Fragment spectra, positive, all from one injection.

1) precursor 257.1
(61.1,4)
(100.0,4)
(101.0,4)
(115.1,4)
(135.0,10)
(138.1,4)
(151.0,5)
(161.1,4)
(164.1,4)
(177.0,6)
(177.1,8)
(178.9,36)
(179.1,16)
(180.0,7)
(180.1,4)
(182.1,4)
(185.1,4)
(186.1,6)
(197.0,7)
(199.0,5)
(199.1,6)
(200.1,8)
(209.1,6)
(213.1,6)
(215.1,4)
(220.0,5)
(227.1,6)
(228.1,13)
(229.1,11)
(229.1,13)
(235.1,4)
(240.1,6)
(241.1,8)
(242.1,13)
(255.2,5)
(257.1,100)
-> Tentative composition C15H17N2O2+. A better scan would help confirm this. It comes off at 2.9 min.

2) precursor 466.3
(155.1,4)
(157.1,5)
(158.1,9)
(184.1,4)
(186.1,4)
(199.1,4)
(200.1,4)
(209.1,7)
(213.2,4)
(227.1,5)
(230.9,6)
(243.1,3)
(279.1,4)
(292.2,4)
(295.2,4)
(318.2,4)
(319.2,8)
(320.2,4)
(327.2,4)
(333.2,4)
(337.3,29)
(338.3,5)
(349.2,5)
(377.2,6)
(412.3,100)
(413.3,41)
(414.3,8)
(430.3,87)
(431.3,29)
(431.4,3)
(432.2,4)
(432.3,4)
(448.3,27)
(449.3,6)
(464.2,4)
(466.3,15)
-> [M+H]+ of C26H43NO6, probably glycocholic acid, CC(CCC(=O)NCC(=O)O)C1CCC2C3C(O)CC4CC(O)CCC4(C)C3CC(O)C12C. Class: Steroids and steroid derivatives. Confidence 0.87. It comes off at 3.0 min.
Possible structures for C26H43NO6 [M+H]+ (probability): 0.87 glycocholic acid, CC(CCC(=O)NCC(=O)O)C1CCC2C3C(O)CC4CC(O)CCC4(C)C3CC(O)C12C; 0.13 not listed

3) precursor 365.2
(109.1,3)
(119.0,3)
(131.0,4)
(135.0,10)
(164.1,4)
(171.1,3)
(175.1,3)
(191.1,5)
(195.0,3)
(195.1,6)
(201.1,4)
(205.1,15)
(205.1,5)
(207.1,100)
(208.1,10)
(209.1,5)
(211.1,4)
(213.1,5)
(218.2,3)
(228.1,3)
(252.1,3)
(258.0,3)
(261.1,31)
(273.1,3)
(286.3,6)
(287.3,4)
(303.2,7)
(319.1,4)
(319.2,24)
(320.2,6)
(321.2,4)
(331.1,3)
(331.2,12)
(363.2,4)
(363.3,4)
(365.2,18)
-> Likely formula C18H30O6 ([M+Na]+, ion C18H30NaO6+). A better scan would help confirm this. Confidence 0.88. It comes off at 3.3 min.

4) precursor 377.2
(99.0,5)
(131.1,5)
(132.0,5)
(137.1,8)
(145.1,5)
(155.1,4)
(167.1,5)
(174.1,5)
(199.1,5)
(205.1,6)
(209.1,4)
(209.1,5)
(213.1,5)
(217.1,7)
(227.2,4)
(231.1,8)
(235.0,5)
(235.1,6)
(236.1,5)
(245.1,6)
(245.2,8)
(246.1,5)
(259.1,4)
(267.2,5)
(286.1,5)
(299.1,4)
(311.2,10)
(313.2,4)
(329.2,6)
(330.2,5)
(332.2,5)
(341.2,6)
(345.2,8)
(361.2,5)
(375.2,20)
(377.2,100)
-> Tentative composition C20H34NaO5+. This ion alone may not settle the call. It comes off at 3.6 min.

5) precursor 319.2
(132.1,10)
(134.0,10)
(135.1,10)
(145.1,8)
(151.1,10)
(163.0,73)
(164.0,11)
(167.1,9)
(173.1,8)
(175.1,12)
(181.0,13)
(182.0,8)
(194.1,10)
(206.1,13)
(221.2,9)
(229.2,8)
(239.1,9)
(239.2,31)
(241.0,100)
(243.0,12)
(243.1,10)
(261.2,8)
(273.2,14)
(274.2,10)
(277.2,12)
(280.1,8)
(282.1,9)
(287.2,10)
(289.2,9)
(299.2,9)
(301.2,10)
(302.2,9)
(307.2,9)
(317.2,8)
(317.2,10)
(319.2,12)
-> Tentative composition C20H31O3+. A better scan would help confirm this. It comes off at 3.7 min.

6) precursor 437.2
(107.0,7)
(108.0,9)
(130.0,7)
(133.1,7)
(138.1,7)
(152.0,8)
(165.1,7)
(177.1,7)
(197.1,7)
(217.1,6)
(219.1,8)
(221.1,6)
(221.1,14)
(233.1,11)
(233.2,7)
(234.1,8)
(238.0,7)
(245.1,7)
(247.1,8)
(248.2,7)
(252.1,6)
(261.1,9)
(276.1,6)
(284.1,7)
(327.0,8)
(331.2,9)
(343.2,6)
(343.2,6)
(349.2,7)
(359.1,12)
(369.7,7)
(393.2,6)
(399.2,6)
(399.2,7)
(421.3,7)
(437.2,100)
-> Tentative composition C24H30NaO6+. This ion alone may not settle the call. Confidence 0.74. It comes off at 3.8 min.

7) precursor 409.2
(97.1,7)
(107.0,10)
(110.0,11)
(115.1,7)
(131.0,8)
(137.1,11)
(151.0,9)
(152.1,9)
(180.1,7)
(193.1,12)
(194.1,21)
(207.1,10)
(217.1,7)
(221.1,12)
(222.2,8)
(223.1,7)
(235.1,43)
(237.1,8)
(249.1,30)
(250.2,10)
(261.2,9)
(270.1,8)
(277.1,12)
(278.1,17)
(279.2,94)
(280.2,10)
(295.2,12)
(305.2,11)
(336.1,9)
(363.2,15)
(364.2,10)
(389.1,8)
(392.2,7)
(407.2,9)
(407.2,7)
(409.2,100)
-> Tentative composition C20H34NaO7+. The call may need more than this one scan. Confidence 0.55. It comes off at 4.2 min.

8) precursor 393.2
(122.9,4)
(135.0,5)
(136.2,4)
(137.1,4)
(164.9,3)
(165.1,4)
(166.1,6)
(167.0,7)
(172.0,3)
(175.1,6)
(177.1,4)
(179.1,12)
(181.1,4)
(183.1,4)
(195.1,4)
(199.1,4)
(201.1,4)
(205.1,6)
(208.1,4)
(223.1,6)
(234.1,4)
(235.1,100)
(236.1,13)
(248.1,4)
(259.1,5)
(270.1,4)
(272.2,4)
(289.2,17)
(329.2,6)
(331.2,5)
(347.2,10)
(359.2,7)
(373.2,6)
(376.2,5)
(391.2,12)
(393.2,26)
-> Tentative composition C20H34NaO6+. A better scan would help confirm this. Confidence 0.76. It comes off at 4.8 min.

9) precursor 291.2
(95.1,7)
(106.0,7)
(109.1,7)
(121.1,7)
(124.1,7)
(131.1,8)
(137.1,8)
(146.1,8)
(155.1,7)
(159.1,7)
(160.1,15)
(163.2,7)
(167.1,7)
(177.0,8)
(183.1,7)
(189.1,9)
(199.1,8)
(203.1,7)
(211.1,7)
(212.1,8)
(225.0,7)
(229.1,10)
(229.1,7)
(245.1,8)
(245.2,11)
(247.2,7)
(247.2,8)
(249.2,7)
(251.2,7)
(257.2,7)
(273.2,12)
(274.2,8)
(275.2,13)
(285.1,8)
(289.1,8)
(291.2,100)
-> Tentative composition C18H27O3+. A better scan would help confirm this. It comes off at 4.9 min.

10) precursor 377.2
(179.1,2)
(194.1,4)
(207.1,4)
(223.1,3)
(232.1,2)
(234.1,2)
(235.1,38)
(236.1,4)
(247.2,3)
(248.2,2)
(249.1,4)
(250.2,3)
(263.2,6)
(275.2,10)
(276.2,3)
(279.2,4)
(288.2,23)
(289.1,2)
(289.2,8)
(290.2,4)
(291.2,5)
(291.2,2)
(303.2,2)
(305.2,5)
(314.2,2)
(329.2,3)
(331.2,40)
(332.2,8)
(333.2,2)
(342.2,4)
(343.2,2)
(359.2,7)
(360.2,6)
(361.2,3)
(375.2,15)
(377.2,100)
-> Tentative composition C20H34NaO5+. Confidence 0.68. It comes off at 5.1 min.
Possible structures for C20H34O5 [M+Na]+ (probability): 0.26 dinoprost, CCCCCC(O)C=CC1C(O)CC(O)C1CC=CCCCC(=O)O; 0.74 not listed

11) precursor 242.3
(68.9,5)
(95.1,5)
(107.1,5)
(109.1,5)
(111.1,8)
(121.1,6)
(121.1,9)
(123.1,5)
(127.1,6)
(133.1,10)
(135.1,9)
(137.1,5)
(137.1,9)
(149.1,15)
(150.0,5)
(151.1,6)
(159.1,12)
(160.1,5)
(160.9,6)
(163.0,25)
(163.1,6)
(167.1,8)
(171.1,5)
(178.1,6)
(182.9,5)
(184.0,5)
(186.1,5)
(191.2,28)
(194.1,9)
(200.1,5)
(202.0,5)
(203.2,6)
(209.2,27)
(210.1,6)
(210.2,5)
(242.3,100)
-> Tentative composition C16H36N+. It comes off at 5.3 min.

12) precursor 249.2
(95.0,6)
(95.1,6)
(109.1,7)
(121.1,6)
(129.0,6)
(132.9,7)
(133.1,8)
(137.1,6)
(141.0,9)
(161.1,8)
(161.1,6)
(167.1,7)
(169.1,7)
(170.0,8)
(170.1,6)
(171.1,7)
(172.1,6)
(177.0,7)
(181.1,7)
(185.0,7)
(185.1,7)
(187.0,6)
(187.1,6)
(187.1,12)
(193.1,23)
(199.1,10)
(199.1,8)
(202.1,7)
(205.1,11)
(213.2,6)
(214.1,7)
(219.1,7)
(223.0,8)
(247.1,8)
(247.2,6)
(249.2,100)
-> Tentative composition C16H25O2+. A better scan would help confirm this. It comes off at 5.3 min.

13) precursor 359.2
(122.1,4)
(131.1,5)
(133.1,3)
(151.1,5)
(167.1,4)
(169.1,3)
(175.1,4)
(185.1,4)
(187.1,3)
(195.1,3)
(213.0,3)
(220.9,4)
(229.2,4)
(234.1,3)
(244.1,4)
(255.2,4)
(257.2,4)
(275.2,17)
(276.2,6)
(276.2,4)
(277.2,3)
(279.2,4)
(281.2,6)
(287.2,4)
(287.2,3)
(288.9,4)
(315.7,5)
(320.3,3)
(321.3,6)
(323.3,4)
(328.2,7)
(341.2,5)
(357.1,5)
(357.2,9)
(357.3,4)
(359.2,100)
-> Tentative composition C20H32NaO4+. A better scan would help confirm this. It comes off at 5.4 min.

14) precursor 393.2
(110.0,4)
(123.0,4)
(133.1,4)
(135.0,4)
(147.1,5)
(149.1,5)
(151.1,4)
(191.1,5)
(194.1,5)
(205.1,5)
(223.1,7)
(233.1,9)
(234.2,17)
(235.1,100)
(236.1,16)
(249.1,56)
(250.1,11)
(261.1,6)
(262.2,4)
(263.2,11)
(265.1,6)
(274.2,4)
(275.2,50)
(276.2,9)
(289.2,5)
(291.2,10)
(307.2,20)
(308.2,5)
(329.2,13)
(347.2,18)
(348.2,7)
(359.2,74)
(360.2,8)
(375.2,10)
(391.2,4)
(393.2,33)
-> Tentative composition C20H34NaO6+. A better scan would help confirm this. Confidence 0.72. It comes off at 5.4 min.

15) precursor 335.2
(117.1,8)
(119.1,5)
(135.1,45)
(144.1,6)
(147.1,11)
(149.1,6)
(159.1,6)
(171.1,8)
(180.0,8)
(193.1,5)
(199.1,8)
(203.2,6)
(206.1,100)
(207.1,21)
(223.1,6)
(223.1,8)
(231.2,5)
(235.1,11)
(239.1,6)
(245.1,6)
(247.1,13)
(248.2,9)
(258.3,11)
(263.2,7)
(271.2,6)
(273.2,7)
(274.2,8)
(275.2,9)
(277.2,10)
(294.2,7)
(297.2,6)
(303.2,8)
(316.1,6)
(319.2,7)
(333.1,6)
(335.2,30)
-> Likely formula C18H32O4 ([M+Na]+, ion C18H32NaO4+). A better scan would help confirm this. Confidence 0.71. It comes off at 5.6 min.

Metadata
Species: Cyanobacteria
Instrument: maXis
Preparation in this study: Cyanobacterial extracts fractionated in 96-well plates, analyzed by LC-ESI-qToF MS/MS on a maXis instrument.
Sample: method: LC-ESI-qToF MS/MS, maXis
Project: Cyanobacteria
Repository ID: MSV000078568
